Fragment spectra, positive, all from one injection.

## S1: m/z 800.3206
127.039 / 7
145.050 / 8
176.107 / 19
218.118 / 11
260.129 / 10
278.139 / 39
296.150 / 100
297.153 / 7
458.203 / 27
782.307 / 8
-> Fragments with one fitting formula: 145.050 C6H9O4+, 127.039 C6H7O3+. Observed at 38 s.

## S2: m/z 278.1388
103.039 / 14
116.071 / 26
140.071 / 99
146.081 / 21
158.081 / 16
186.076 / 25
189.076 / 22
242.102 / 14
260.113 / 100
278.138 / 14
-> Tentative composition C15H20NO4+. Observed at 44 s.
Peak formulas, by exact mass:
- 103.039 C4H7O3+
- 116.071 C5H10NO2+
- 140.071 C7H10NO2+
- 146.081 C6H12NO3+
- 158.081 C7H12NO3+
- 186.076 C8H12NO4+
- 278.138 C15H20NO4+ (precursor)

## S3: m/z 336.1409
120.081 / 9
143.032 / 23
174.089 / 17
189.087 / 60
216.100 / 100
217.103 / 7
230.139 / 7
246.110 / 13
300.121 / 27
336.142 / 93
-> C15H23NNaO6+; most likely C15H23NO6 as [M+Na]+. No structure assigned. Observed at 46 s.
Peak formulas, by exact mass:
- 120.081 C8H10N+
- 143.032 C4H8NaO4+
- 174.089 C9H13NNaO+
- 216.100 C11H15NNaO2+
- 230.139 C11H20NO4+
- 246.110 C12H17NNaO3+
- 336.142 C15H23NNaO6+ (precursor)

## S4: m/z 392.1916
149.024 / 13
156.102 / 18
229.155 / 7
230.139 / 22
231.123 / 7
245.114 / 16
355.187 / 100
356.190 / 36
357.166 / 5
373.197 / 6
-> Tentative composition C17H30NO9+. This spectrum alone may not be enough to confirm it. Observed at 114 s.

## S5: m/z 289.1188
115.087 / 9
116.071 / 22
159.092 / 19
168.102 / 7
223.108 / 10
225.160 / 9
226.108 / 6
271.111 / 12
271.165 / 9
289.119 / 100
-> Tentative composition C15H17N2O4+. Observed at 116 s.
Peak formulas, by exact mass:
- 115.087 C5H11N2O+
- 116.071 C5H10NO2+
- 159.092 C10H11N2+
- 168.102 C9H14NO2+
- 223.108 C11H15N2O3+
- 289.119 C15H17N2O4+ (precursor)

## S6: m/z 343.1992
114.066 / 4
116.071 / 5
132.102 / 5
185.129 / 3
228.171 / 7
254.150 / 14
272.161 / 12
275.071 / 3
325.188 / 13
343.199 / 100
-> Tentative composition C15H27N4O5+. Observed at 128 s.
Peak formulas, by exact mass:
- 114.066 C4H8N3O+
- 116.071 C5H10NO2+
- 132.102 C6H14NO2+
- 185.129 C9H17N2O2+
- 228.171 C11H22N3O2+
- 254.150 C12H20N3O3+
- 272.161 C12H22N3O4+
- 325.188 C15H25N4O4+
- 343.199 C15H27N4O5+ (precursor)

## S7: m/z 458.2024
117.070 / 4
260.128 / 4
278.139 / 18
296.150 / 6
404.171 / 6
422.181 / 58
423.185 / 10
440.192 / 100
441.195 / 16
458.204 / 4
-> Mass differences fit H2O to 440.192, 2 H2O to 422.181, C6H12O6 to 278.139. Observed at 130 s.

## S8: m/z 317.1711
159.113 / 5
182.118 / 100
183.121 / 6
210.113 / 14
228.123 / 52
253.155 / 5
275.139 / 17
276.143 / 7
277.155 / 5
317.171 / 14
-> Tentative composition C14H25N2O6+. Observed at 131 s.
Peak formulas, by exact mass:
- 159.113 C7H15N2O2+
- 182.118 C10H16NO2+
- 210.113 C11H16NO3+
- 228.123 C11H18NO4+
- 253.155 C13H21N2O3+
- 317.171 C14H25N2O6+ (precursor)

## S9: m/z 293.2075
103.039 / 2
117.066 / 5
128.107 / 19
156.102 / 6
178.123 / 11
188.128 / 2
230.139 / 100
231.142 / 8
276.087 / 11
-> Formula candidates: C13H29N2O5+ (72% of fragment height). Under C13H29N2O5+: peaks explained: 230.139 C11H20NO4+, 178.123 C11H16NO+, 156.102 C8H14NO2+, 128.107 C7H14NO+, 117.066 C4H9N2O2+. Observed at 133 s.

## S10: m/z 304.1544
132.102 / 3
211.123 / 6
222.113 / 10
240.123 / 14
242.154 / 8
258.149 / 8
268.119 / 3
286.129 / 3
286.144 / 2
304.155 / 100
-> C17H22NO4+; most likely C17H21NO4 as [M+H]+. No structure assigned. Observed at 143 s.
Peak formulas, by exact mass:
- 132.102 C6H14NO2+
- 222.113 C12H16NO3+
- 240.123 C12H18NO4+
- 242.154 C16H20NO+
- 258.149 C16H20NO2+
- 286.144 C17H20NO3+
- 304.155 C17H22NO4+ (precursor)

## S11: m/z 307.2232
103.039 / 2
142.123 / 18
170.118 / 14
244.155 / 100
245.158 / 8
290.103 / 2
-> Fragments with one fitting formula: 142.123 C8H16NO+. Observed at 145 s.

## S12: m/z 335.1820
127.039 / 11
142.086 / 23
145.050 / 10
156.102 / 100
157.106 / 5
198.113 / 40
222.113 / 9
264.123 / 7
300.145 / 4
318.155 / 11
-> Tentative composition C14H27N2O7+. This ion alone may not settle the call. Observed at 147 s.
Peak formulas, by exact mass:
- 127.039 C6H7O3+
- 142.086 C7H12NO2+
- 145.050 C6H9O4+
- 156.102 C8H14NO2+
- 198.113 C10H16NO3+
- 222.113 C12H16NO3+
- 264.123 C14H18NO4+
- 300.145 C14H22NO6+
- 318.155 C14H24NO7+

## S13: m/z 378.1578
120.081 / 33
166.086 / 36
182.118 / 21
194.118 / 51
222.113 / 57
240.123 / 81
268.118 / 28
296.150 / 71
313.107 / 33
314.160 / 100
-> Formula candidates: C16H28NO7S+ (81% of fragment height). If right, neutral C16H27NO7S, [M+H]+. Under C16H28NO7S+: fragment formulas: 314.160 C15H24NO6+, 296.150 C15H22NO5+, 268.118 C13H18NO5+, 240.123 C12H18NO4+, 222.113 C12H16NO3+, 194.118 C11H16NO2+, 182.118 C10H16NO2+, 166.086 C9H12NO2+, 120.081 C8H10N+. Observed at 149 s.

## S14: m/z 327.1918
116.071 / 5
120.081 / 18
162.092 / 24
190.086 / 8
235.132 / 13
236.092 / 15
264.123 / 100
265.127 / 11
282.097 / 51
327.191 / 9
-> Tentative composition C16H27N2O5+. This spectrum alone may not be enough to confirm it. Observed at 153 s.
Peak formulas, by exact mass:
- 116.071 C5H10NO2+
- 120.081 C8H10N+
- 162.092 C10H12NO+
- 264.123 C14H18NO4+
- 327.191 C16H27N2O5+ (precursor)

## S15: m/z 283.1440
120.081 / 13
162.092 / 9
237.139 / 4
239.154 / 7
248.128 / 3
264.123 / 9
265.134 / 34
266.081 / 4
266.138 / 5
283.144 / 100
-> C17H19N2O2+; most likely C17H18N2O2 as [M+H]+. No structure assigned. Observed at 154 s.
Peak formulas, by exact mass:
- 120.081 C8H10N+
- 162.092 C10H12NO+
- 237.139 C16H17N2+
- 239.154 C16H19N2+
- 265.134 C17H17N2O+
- 283.144 C17H19N2O2+ (precursor)

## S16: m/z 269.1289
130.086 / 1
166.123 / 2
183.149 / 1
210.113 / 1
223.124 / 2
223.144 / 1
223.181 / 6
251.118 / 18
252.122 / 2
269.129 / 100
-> Tentative composition C16H17N2O2+. Observed at 164 s.
Peak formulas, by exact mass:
- 130.086 C6H12NO2+
- 223.124 C15H15N2+
- 251.118 C16H15N2O+
- 269.129 C16H17N2O2+ (precursor)

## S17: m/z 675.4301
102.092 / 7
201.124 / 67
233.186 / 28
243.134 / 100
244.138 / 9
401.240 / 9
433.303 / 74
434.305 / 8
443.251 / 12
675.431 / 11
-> Fragments with one fitting formula: 102.092 C5H12NO+. Observed at 173 s.

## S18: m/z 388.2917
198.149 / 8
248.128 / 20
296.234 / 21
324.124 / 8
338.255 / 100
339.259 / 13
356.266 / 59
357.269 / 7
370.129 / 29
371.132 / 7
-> Mass differences fit CH4O to 356.266. Observed at 174 s.

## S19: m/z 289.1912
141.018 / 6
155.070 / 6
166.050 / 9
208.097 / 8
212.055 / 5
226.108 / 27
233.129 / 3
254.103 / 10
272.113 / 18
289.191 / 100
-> Mass differences fit C4H8 to 233.129. Observed at 178 s.

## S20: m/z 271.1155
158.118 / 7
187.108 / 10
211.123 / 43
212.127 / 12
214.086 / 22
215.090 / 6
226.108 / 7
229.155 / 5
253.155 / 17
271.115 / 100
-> Not annotated. Observed at 185 s.

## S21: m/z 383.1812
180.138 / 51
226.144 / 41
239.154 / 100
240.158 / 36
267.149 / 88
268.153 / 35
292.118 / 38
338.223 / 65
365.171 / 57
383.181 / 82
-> Tentative composition C18H27N2O7+. Observed at 188 s.
Peak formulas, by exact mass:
- 180.138 C11H18NO+
- 226.144 C12H20NO3+
- 239.154 C16H19N2+
- 267.149 C17H19N2O+
- 292.118 C15H18NO5+
- 365.171 C18H25N2O6+
- 383.181 C18H27N2O7+ (precursor)

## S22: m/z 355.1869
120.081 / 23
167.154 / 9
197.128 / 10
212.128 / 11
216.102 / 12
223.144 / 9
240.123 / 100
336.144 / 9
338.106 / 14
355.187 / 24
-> Tentative composition C17H27N2O6+. Observed at 188 s.
Peak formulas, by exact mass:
- 120.081 C8H10N+
- 167.154 C10H19N2+
- 197.128 C10H17N2O2+
- 212.128 C11H18NO3+
- 223.144 C12H19N2O2+
- 240.123 C12H18NO4+
- 355.187 C17H27N2O6+ (precursor)

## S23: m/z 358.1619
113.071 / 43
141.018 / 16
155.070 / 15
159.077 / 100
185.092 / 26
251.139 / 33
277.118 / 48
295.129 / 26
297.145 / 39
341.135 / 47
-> Formula candidates: C15H24N3O7+ (97% of fragment height). Under C15H24N3O7+: fragments: 341.135 C15H21N2O7+, 297.145 C14H21N2O5+, 295.129 C14H19N2O5+, 277.118 C14H17N2O4+, 251.139 C13H19N2O3+, 185.092 C8H13N2O3+, 159.077 C6H11N2O3+, 155.070 C8H11O3+, 141.018 C6H5O4+, 113.071 C5H9N2O+. Mass differences fit NH3 to 341.135. Observed at 188 s.

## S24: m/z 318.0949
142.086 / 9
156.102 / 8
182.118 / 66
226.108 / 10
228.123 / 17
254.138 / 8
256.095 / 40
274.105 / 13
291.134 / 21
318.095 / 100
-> Tentative composition C14H17NNaO6+. Observed at 203 s.
Peak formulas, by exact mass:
- 142.086 C7H12NO2+
- 156.102 C8H14NO2+
- 182.118 C10H16NO2+
- 226.108 C11H16NO4+
- 256.095 C13H15NNaO3+
- 274.105 C13H17NNaO4+
- 318.095 C14H17NNaO6+ (precursor)

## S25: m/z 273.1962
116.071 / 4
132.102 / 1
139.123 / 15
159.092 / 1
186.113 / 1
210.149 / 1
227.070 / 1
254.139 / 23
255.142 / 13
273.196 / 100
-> Fragments with one fitting formula: 159.092 C10H11N2+, 139.123 C8H15N2+. Observed at 208 s.

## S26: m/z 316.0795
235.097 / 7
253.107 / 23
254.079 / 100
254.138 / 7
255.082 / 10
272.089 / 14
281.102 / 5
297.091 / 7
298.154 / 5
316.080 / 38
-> Tentative composition C14H15NNaO6+. Observed at 209 s.
Peak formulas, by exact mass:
- 235.097 C13H15O4+
- 254.079 C13H13NNaO3+
- 272.089 C13H15NNaO4+
- 316.080 C14H15NNaO6+ (precursor)

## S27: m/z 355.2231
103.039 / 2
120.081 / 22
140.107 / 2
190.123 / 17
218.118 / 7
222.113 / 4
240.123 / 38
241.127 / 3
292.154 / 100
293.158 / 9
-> Formula candidates: C18H31N2O5+ (75% of fragment height). If right, neutral C18H30N2O5, [M+H]+. Under C18H31N2O5+: fragments: 292.154 C16H22NO4+, 240.123 C12H18NO4+, 222.113 C12H16NO3+, 190.123 C12H16NO+, 120.081 C8H10N+. Observed at 211 s.

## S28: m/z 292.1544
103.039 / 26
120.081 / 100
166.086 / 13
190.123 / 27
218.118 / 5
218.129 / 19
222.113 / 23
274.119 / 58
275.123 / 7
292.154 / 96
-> C16H22NO4+; most likely C16H21NO4 as [M+H]+. No structure assigned. Observed at 212 s.
Peak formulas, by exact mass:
- 103.039 C4H7O3+
- 120.081 C8H10N+
- 166.086 C9H12NO2+
- 190.123 C12H16NO+
- 218.118 C13H16NO2+
- 222.113 C12H16NO3+
- 292.154 C16H22NO4+ (precursor)

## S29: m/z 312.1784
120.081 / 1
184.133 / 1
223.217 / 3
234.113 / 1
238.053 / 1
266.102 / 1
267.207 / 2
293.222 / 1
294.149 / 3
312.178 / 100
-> Fragments with one fitting formula: 120.081 C8H10N+. Observed at 219 s.

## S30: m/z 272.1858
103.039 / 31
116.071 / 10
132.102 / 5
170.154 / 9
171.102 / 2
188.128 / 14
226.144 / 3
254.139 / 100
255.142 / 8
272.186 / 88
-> Tentative composition C14H26NO4+. This scan alone may not settle the call. Observed at 222 s.

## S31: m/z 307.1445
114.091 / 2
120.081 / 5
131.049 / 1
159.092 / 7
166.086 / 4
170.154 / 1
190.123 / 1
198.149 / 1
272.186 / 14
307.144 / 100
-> Fragments with one fitting formula: 170.154 C10H20NO+, 159.092 C10H11N2+, 120.081 C8H10N+, 114.091 C6H12NO+. Observed at 226 s.

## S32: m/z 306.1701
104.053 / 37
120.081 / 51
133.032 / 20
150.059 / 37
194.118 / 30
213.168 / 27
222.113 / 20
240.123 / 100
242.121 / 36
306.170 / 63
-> C17H24NO4+; most likely C17H23NO4 as [M+H]+. No structure assigned. Observed at 241 s.
Peak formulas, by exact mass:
- 120.081 C8H10N+
- 194.118 C11H16NO2+
- 222.113 C12H16NO3+
- 240.123 C12H18NO4+
- 306.170 C17H24NO4+ (precursor)

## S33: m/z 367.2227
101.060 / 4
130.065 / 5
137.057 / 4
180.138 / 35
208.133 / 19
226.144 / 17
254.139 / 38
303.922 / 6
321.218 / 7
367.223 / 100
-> Tentative composition C19H31N2O5+. Observed at 276 s.
Peak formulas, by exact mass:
- 101.060 C5H9O2+
- 130.065 C9H8N+
- 180.138 C11H18NO+
- 208.133 C12H18NO2+
- 226.144 C12H20NO3+
- 254.139 C13H20NO4+
- 321.218 C18H29N2O3+
- 367.223 C19H31N2O5+ (precursor)

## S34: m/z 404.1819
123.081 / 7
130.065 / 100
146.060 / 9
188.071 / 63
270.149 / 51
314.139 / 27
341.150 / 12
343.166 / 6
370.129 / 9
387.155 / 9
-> Tentative composition C20H26N3O6+. Likely class: Carboxylic acids and derivatives. Observed at 332 s.
Peak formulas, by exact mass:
- 123.081 C8H11O+
- 130.065 C9H8N+
- 146.060 C9H8NO+
- 188.071 C11H10NO2+
- 270.149 C17H20NO2+
- 314.139 C18H20NO4+
- 341.150 C19H21N2O4+
- 343.166 C19H23N2O4+
- 387.155 C20H23N2O6+

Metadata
Organism: Actinobacteria bacterium OK006
Instrument: Q Exactive
Method: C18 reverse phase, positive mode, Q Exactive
Medium: R2A
Strain: Actinobacteria bacterium OK006
Material: culture supernatant
Extract: methanol-water (1:1)
Data set: Populus trees 153 microbial isolates
Keywords: Populus tree, Plant-microbiome
Accession: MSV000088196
